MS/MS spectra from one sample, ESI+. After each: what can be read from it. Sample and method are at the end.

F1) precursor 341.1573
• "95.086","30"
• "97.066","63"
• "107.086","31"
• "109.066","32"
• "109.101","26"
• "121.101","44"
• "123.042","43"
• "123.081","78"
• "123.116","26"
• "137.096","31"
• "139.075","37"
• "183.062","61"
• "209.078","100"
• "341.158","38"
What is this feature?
Ion formula probably C15H26NaO7+. The call may need more than this one scan. Estimated probability 0.59. Elutes at 10.0 min.

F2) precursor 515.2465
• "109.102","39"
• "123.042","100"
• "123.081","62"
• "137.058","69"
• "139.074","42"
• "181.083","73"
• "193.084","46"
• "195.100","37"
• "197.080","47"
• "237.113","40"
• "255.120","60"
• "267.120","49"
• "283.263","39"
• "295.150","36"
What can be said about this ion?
Ion formula probably C21H35N6O9+. The call may need more than this one scan. Estimated probability 0.61. Elutes at 10.0 min.

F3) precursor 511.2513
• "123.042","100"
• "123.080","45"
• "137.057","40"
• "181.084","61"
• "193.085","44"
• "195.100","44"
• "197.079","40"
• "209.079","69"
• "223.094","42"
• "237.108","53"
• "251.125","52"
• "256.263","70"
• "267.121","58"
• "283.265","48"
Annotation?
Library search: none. Formula: undetermined. Elutes at 10.0 min.

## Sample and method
Organism or sample type: Vigna unguiculata
Instrument: maXis
Strain: ADUA
Method: 2-fold diluted
Extract: methanol
Title: legume consumption untargeted MS data
